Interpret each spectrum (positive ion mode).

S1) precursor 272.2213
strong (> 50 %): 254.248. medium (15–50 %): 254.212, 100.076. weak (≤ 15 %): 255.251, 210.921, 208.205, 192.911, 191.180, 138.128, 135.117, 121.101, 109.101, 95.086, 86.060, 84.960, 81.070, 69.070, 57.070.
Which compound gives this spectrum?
Ion C15H30NO3+, likely [M+H]+ of C15H29NO3; structure open. Some main peaks are unassigned, so the spectrum may be mixed. It comes off at 303 s.

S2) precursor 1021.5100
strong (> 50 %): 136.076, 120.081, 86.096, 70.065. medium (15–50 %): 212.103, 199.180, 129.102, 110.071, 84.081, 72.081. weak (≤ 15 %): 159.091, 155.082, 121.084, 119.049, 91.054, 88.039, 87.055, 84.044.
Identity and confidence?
Small ions: 159.091 C10H11N2+, 155.082 C7H11N2O2+, 136.076 C8H10NO+, 129.102 C6H13N2O+, 120.081 C8H10N+, 110.071 C5H8N3+, 91.054 C7H7+, 88.039 C3H6NO2+, 87.055 C3H7N2O+, 86.096 C5H12N+, 84.081 C5H10N+, 84.044 C4H6NO+, 72.081 C4H10N+, 70.065 C4H8N+. No formula scored well. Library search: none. It comes off at 269 s.

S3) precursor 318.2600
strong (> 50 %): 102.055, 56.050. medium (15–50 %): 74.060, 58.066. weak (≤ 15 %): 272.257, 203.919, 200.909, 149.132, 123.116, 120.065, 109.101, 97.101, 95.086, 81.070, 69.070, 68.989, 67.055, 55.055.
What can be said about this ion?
Small ions: 109.101 C8H13+, 102.055 C4H8NO2+, 97.101 C7H13+, 95.086 C7H11+, 81.070 C6H9+, 74.060 C3H8NO+, 69.070 C5H9+, 67.055 C5H7+, 58.066 C3H8N+, 56.050 C3H6N+. No formula scored well. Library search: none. It comes off at 260 s.

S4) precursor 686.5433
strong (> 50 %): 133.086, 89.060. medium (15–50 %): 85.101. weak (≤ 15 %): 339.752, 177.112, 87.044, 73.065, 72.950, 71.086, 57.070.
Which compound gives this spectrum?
Tentatively CCCCCCCCCCCCCCCOCCOCCOCCOCCOCCOCCOCCOCCOCCOCCO or a related isomer (C35H72O11, [M+NH4]+). Likely class: Organooxygen compounds. Estimated probability 0.52. It comes off at 477 s.
Ranked candidates for C35H72O11 [M+NH4]+: CCCCCCCCCCCCCCCOCCOCCOCCOCCOCCOCCOCCOCCOCCOCCO: 0.40; not listed: 0.60
Peak assignments: 57.070 C4H9+; 71.086 C5H11+; 73.065 C4H9O+; 85.101 C6H13+; 87.044 C4H7O2+; 89.060 C4H9O2+; 133.086 C6H13O3+; 177.112 C8H17O4+

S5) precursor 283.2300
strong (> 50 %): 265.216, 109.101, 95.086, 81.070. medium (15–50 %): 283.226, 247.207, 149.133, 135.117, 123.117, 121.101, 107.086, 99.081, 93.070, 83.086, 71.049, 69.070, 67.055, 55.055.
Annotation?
Small ions: 83.086 C6H11+, 81.070 C6H9+, 71.049 C4H7O+, 69.070 C5H9+, 67.055 C5H7+, 55.055 C4H7+. No formula scored well. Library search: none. It comes off at 311 s.

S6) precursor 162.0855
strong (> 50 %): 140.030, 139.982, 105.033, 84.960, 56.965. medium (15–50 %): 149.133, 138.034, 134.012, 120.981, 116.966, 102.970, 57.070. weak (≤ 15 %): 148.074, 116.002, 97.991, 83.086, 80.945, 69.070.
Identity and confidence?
No formula scored well. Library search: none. It comes off at 255 s.

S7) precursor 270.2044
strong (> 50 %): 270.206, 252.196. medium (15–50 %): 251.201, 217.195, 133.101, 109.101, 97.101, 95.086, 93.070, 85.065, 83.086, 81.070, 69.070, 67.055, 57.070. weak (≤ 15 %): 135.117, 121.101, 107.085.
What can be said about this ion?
Small ions: 135.117 C10H15+, 121.101 C9H13+, 109.101 C8H13+, 107.085 C8H11+, 85.065 C5H9O+, 81.070 C6H9+, 69.070 C5H9+, 67.055 C5H7+, 57.070 C4H9+. No formula scored well. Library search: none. It comes off at 288 s.

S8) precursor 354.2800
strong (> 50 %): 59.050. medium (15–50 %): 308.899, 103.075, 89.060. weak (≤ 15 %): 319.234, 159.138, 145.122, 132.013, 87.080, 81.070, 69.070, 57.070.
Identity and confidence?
Small ions: 89.060 C4H9O2+, 87.080 C5H11O+, 81.070 C6H9+, 69.070 C5H9+, 59.050 C3H7O+, 57.070 C4H9+. No formula scored well. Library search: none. It comes off at 275 s.

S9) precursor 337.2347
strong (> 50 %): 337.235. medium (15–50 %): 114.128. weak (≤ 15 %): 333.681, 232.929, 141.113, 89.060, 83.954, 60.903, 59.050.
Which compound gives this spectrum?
Ion formula C18H34NaO4+; adduct and structure open. This ion alone may not settle the call. It comes off at 275 s.

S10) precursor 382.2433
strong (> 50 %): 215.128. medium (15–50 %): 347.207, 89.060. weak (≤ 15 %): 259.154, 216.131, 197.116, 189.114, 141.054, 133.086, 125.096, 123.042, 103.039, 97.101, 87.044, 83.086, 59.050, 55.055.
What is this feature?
Neutral losses: H2O + NH3 to 347.207. Small ions: 133.086 C6H13O3+, 89.060 C4H9O2+. Tentative formulas, best first: C17H36NO8+, score 0.11. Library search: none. It comes off at 226 s.

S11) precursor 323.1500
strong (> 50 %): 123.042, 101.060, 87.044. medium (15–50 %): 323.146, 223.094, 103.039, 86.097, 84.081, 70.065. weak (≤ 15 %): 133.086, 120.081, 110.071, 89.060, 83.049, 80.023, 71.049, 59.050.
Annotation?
Small ions: 120.081 C8H10N+, 110.071 C5H8N3+, 103.039 C4H7O3+, 101.060 C5H9O2+, 89.060 C4H9O2+, 87.044 C4H7O2+, 86.097 C5H12N+, 84.081 C5H10N+, 83.049 C5H7O+, 70.065 C4H8N+, 59.050 C3H7O+. No formula scored well. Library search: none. It comes off at 188 s.

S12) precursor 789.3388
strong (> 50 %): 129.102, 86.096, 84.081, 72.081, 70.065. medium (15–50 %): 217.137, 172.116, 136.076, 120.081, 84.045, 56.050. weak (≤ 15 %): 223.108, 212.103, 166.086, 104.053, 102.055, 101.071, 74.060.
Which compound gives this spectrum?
Small ions: 136.076 C8H10NO+, 129.102 C6H13N2O+, 120.081 C8H10N+, 102.055 C4H8NO2+, 101.071 C4H9N2O+, 86.096 C5H12N+, 84.081 C5H10N+, 84.045 C4H6NO+, 74.060 C3H8NO+, 72.081 C4H10N+, 70.065 C4H8N+, 56.050 C3H6N+. No formula scored well. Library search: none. It comes off at 232 s.

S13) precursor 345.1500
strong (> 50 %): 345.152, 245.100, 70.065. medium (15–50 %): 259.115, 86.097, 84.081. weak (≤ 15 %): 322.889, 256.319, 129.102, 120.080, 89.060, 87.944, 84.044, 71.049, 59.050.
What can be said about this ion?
Small ions: 129.102 C6H13N2O+, 120.080 C8H10N+, 89.060 C4H9O2+, 86.097 C5H12N+, 84.081 C5H10N+, 84.044 C4H6NO+, 71.049 C4H7O+, 70.065 C4H8N+, 59.050 C3H7O+. No formula scored well. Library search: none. It comes off at 191 s.

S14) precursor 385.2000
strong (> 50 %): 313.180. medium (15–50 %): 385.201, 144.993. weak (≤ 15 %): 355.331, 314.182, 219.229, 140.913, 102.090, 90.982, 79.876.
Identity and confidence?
Ion formula probably C18H34NaO5S+. This ion alone may not settle the call. Estimated probability 0.74. It comes off at 387 s.
Peak assignments: 144.993 C3H6NaO3S+; 313.180 C15H30NaO3S+ (C3H4O2 lost); 385.201 C18H34NaO5S+ (precursor)

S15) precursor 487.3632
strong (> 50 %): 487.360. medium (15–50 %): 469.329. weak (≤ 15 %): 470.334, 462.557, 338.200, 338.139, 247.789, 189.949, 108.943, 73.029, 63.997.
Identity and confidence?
Small ions: 73.029 C3H5O2+. Tentative formulas, best first: C28H47N4O3+, score 0.43. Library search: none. It comes off at 440 s.

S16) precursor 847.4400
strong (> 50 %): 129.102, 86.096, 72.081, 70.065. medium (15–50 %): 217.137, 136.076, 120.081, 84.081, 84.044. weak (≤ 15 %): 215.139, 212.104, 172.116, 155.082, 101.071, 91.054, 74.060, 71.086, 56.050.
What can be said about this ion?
Small ions: 155.082 C7H11N2O2+, 136.076 C8H10NO+, 129.102 C6H13N2O+, 120.081 C8H10N+, 101.071 C4H9N2O+, 91.054 C7H7+, 86.096 C5H12N+, 84.081 C5H10N+, 84.044 C4H6NO+, 74.060 C3H8NO+, 72.081 C4H10N+, 71.086 C5H11+, 70.065 C4H8N+, 56.050 C3H6N+. No formula scored well. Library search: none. It comes off at 264 s.

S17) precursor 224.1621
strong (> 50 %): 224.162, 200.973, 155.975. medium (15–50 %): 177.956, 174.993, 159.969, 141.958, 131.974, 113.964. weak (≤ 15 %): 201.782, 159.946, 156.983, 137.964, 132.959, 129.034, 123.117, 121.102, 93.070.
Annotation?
Ion formula C11H23NNaO2+; adduct and structure open. This ion alone may not settle the call. Some main peaks are unassigned, so the spectrum may be mixed. It comes off at 219 s.

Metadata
Organism: Homo sapiens
MS platform: Q Exactive
Preparation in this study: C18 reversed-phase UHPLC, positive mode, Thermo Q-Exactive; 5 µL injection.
Sample metadata: method: C18 reversed-phase, positive mode, Q Exactive; time: 19:00
Dataset: SEED - - part 1 Jan 2018
Repository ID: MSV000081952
